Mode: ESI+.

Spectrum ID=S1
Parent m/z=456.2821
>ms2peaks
456.282, 66 C21H38N5O6+ (precursor);
438.179, 10;
420.138, 8;
367.228, 26;
339.238, 17 C17H31N4O3+;
311.205, 7;
296.198, 42 C15H26N3O3+;
281.154, 7;
260.149, 10 C12H22NO5+;
197.128, 81;
171.149, 12 C9H19N2O+;
171.110, 29;
169.132, 100;
161.093, 6 C6H13N2O3+;
143.119, 9 C7H15N2O+;
86.099, 8;
72.082, 9;
70.068, 28
Call: Best ion formula, uncertain: C21H38N5O6+. (p = 0.73). RT = 3.6 min.
Possible structures for C21H37N5O6 [M+H]+ (probability): CC(N)C(=O)NC(C)C(=O)N1CCCC1C(=O)NC(C(=O)NC(C(=O)O)C(C)C)C(C)C 7%; CC(NC(=O)C(C)NC(=O)C(NC(=O)C(NC(=O)C1CCCN1)C(C)C)C(C)C)C(=O)O (in silico) 5%; something else 88%

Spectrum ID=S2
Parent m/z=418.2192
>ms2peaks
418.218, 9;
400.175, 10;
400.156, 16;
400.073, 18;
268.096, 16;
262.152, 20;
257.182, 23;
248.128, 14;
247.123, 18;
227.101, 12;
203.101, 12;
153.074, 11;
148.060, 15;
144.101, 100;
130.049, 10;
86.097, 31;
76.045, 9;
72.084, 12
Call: Ion formula C18H32N3O8+; adduct and structure open. This scan alone may not settle the call. RT = 3.7 min

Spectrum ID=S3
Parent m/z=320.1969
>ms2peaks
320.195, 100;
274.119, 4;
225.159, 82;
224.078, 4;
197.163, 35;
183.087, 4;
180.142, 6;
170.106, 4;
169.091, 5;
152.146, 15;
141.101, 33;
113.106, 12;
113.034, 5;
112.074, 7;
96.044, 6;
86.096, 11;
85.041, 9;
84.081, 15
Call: Fragments with one fitting formula: 86.096 C5H12N+, 85.041 C3H5N2O+, 84.081 C5H10N+. No formula scored well. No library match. RT = 3.7 min

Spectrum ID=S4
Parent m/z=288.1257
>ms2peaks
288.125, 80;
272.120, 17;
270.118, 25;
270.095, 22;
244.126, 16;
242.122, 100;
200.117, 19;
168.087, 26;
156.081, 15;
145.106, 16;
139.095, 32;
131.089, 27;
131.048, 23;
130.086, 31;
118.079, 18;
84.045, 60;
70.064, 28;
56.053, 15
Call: Precursor loses CH2O2 to 242.122. Fragments with one fitting formula: 156.081 C11H10N+, 84.045 C4H6NO+, 70.064 C4H8N+. No formula scored well. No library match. RT = 3.7 min

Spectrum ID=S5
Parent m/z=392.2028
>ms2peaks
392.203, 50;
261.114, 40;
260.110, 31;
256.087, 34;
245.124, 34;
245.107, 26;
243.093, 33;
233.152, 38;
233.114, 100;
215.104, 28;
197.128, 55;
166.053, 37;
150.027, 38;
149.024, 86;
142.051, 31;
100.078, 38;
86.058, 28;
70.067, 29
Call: Fragments with one fitting formula: 142.051 C6H8NO3+. No formula scored well. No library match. RT = 3.7 min

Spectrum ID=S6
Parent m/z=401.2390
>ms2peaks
384.168, 3;
288.205, 3;
286.170, 18 C17H22N2O2+•;
282.044, 5;
268.127, 6;
217.123, 5 C14H17O2+;
215.138, 36 C10H19N2O3+;
210.109, 6 C6H16N3O5+;
188.125, 3;
187.143, 100;
187.110, 45 C11H13N3+•;
183.155, 7;
143.116, 5;
142.123, 9 C8H16NO+;
116.071, 20 C5H10NO2+;
101.071, 5 C4H9N2O+;
86.097, 17 C5H12N+;
70.068, 13
Call: Likely formula C18H32N4O6 ([M+H]+, ion C18H33N4O6+). (p = 0.95). RT = 3.7 min.
Possible structures for C18H32N4O6 [M+H]+ (probability): CC(C)CC(NC(=O)C(N)C(C)O)C(=O)NC(C)C(=O)N1CCCC1C(=O)O (in silico) 7%; CCC(C)C(NC(=O)C(N)C(C)O)C(=O)NC(C)C(=O)N1CCCC1C(=O)O (in silico) 6%; something else 87%

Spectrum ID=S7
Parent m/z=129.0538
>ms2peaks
71.931, 14;
59.053, 5;
55.939, 17;
55.055, 100 C4H7+;
55.020, 5;
53.045, 3;
53.040, 10
Call: Likely formula C6H8O3 ([M+H]+, ion C6H9O3+). (p = 0.86). RT = 3.8 min

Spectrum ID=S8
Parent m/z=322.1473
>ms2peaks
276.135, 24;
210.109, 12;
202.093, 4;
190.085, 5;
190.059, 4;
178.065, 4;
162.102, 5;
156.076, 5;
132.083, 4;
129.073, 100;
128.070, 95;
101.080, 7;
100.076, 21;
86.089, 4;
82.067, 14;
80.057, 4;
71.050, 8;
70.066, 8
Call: Best ion formula, uncertain: C16H21N2O5+. The selected precursor is its M+1 isotope peak. RT = 3.8 min

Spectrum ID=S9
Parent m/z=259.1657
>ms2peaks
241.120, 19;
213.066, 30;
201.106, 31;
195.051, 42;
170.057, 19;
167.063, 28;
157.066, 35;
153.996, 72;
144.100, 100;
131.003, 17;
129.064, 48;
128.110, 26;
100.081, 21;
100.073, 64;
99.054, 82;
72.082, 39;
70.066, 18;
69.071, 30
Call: Fragments with one fitting formula: 72.082 C4H10N+, 70.066 C4H8N+. No formula scored well. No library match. RT = 3.8 min

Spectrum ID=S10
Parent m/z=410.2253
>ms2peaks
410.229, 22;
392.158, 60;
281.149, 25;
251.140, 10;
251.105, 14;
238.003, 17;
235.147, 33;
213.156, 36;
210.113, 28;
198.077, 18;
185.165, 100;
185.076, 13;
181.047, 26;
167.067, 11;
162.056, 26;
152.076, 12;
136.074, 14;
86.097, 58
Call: Fragments with one fitting formula: 86.097 C5H12N+. No formula scored well. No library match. RT = 3.8 min

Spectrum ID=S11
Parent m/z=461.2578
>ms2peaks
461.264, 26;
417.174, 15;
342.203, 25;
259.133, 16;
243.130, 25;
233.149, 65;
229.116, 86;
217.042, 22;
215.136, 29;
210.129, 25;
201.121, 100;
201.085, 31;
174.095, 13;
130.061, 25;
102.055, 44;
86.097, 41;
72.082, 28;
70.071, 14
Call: Fragments with one fitting formula: 102.055 C4H8NO2+, 86.097 C5H12N+. No formula scored well. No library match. RT = 3.8 min

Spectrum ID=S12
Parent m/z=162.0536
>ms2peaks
162.052, 44;
147.071, 10;
146.094, 13;
146.066, 3;
144.045, 86 C9H6NO+;
134.069, 6;
118.067, 6;
116.050, 100 C8H6N+;
106.064, 8 C7H8N+;
91.056, 5;
89.041, 65;
79.056, 12;
77.043, 7;
66.034, 9 C4H4N+;
64.021, 4;
63.023, 10 C5H3+;
51.026, 11
Call: Best ion formula, uncertain: C9H8NO2+. Possibly formed in the source. (p = 0.77). RT = 3.8 min

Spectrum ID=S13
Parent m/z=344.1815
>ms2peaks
326.198, 7;
326.163, 12;
225.122, 6;
197.126, 100;
169.129, 7;
152.106, 8 C9H14NO+;
130.086, 5 C6H12NO2+;
130.048, 5;
129.064, 37;
120.065, 53 C4H10NO3+;
116.071, 6 C5H10NO2+;
102.056, 21 C4H8NO2+;
86.097, 56 C5H12N+;
84.045, 51 C4H6NO+;
74.061, 31 C3H8NO+;
72.083, 7;
69.072, 13;
56.051, 16
Call: Ion formula C15H26N3O6+; adduct and structure open. (p = 1.00). RT = 3.9 min

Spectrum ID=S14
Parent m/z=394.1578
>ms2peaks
394.153, 13;
273.157, 5 C14H22N2NaO2+;
198.130, 96;
197.126, 100 C8H18N2NaO2+;
170.137, 10;
169.132, 12 C7H18N2NaO+;
154.073, 4;
142.139, 3;
141.137, 6;
125.114, 3;
124.112, 6 C8H14N+;
98.059, 3;
72.082, 4 C4H10N+;
71.071, 2;
70.066, 9 C4H8N+
Call: Likely formula C16H25N3O7 ([M+Na]+, ion C16H25N3NaO7+). Another ion of the same compound would help confirm this. (p = 0.80). RT = 3.9 min

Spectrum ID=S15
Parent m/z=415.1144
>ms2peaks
371.151, 3;
325.024, 3;
302.167, 4;
294.081, 7;
281.143, 2;
268.074, 3;
219.109, 16;
208.062, 69 C13H8N2O+•;
203.109, 5;
197.134, 7;
185.172, 7;
185.092, 6 C8H13N2O3+;
162.054, 100;
144.044, 15 C9H6NO+;
98.973, 2;
86.098, 4;
84.049, 3;
70.067, 8
Call: Likely formula C10H9NO4 ([2M+H]+, ion C20H19N2O8+). Another ion of the same compound would help confirm this. (p = 0.71). RT = 3.9 min

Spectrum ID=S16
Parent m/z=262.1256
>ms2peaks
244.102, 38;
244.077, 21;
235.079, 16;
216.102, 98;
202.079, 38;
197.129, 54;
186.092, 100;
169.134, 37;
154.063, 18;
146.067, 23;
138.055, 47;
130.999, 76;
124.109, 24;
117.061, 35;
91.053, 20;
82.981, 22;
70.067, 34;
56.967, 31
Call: No formula scored well. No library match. RT = 3.9 min

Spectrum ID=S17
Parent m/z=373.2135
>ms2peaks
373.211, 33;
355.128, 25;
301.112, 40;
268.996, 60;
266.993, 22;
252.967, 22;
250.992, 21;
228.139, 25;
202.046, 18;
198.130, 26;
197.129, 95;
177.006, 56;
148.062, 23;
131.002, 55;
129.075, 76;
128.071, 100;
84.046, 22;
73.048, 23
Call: Best ion formula, uncertain: C17H30N3O6+. The selected precursor is its M+1 isotope peak. RT = 3.9 min

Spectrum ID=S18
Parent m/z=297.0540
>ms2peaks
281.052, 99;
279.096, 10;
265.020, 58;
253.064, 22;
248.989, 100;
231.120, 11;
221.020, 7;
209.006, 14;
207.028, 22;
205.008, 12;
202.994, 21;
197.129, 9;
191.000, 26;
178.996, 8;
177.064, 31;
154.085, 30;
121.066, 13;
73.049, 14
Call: Precursor loses CO2 to 253.064. No formula scored well. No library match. RT = 3.9 min

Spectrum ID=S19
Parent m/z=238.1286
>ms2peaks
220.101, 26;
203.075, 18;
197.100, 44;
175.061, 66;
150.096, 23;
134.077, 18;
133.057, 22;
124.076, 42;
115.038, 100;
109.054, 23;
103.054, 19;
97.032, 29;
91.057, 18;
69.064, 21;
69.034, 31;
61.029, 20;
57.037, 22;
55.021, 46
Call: Fragments with one fitting formula: 124.076 C7H10NO+, 69.034 C4H5O+, 61.029 C2H5O2+. No formula scored well. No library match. RT = 3.9 min

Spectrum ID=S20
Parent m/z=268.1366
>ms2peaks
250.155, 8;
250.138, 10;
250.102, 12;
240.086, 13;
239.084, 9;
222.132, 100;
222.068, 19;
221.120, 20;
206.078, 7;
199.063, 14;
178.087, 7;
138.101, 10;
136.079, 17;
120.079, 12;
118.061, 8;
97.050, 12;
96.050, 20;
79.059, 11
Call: Precursor loses CH2O2 to 222.132. Ranked ion formulas (unconfirmed): C14H22NO2S+ 0.12. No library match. RT = 3.9 min

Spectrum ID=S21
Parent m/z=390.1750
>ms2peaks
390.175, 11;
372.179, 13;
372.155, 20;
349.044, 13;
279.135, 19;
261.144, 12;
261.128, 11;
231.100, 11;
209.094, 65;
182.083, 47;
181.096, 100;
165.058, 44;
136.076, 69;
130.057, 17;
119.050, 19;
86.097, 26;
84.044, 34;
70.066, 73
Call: Fragments with one fitting formula: 136.076 C8H10NO+, 86.097 C5H12N+, 70.066 C4H8N+. No formula scored well. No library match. RT = 4.0 min

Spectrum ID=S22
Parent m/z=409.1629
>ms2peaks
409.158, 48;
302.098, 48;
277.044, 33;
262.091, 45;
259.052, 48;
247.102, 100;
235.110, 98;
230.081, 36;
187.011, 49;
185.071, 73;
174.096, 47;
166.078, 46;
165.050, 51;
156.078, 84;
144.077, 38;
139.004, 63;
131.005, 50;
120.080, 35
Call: Fragments with one fitting formula: 120.080 C8H10N+. No formula scored well. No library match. RT = 4.0 min

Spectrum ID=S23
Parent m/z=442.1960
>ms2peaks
424.137, 16;
353.176, 17 C22H25O4+;
327.153, 19;
327.132, 47 C18H19N2O4+;
310.053, 20;
299.145, 46 C22H19O+;
299.123, 10 C13H19N2O6+;
279.123, 15 C15H19O5+;
254.119, 19 C16H16NO2+;
240.101, 23 C15H14NO2+;
214.111, 9;
177.046, 14;
136.074, 100;
119.048, 10;
116.070, 25 C5H10NO2+;
91.055, 21 C7H7+;
86.098, 19;
84.046, 11
Call: Best ion formula, uncertain: C23H28N3O6+. (p = 0.57). RT = 4.0 min.
Possible structures for C23H27N3O6 [M+H]+ (probability): Tyr-Tyr-Pro, NC(Cc1ccc(O)cc1)C(=O)NC(Cc1ccc(O)cc1)C(=O)N1CCCC1C(=O)O 19%; something else 81%

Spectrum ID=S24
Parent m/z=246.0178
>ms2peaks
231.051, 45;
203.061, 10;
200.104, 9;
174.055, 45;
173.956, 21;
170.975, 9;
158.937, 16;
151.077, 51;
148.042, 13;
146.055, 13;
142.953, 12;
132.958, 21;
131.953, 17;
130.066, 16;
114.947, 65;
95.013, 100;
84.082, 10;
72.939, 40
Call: Precursor loses H3PO4 to 148.042. Fragments with one fitting formula: 95.013 C5H3O2+. No formula scored well. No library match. RT = 4.0 min

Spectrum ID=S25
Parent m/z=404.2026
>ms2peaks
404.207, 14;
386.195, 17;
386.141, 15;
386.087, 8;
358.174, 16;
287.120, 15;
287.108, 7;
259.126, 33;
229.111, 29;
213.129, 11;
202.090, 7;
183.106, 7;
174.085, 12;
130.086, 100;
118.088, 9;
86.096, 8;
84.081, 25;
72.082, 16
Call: Fragments with one fitting formula: 86.096 C5H12N+, 84.081 C5H10N+. No formula scored well. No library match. RT = 4.0 min

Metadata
Source given for the study: vinegar
Instrument: Agilent 5977B,  TripleTOF5600
Sample metadata: material: commercial vinegar
Project: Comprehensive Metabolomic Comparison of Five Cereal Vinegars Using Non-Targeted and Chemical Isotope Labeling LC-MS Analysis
